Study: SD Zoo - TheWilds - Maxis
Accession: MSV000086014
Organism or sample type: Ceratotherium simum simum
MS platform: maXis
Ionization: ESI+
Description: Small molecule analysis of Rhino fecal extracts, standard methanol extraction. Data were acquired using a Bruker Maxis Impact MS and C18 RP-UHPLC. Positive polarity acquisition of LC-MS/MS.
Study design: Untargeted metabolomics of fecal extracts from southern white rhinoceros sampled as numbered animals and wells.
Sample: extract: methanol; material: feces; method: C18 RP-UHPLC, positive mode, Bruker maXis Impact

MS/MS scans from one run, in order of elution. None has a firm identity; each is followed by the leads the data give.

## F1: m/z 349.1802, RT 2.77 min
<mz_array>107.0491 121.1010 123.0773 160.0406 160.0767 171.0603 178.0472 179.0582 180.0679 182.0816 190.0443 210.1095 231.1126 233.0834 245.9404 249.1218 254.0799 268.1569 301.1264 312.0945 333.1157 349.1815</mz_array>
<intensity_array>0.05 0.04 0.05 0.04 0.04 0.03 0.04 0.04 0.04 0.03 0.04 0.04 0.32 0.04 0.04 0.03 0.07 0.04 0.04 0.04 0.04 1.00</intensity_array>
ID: Low-mass fragments fit 121.1010 C9H13+, 107.0491 C7H7O+.

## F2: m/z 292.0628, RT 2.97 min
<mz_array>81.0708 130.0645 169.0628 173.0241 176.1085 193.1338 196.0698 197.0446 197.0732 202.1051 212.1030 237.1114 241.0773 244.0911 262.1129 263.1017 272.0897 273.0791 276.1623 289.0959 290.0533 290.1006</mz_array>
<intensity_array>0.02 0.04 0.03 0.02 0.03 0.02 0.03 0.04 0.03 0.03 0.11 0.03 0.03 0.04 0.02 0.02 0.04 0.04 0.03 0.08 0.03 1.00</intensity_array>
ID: Best ion formula, uncertain: C12H15NNaO4S+. Another ion of the same compound would help confirm this. Some main peaks are unassigned, so the spectrum may be mixed.

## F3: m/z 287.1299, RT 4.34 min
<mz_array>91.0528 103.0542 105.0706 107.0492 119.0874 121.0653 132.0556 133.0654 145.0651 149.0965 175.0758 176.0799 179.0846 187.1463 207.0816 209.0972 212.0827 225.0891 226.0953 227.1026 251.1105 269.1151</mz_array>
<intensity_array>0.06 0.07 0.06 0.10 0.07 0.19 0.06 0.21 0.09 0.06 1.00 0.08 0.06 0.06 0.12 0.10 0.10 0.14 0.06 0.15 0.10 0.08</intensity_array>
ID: Low-mass fragments fit 149.0965 C10H13O+, 121.0653 C8H9O+, 107.0492 C7H7O+, 105.0706 C8H9+, 103.0542 C8H7+.
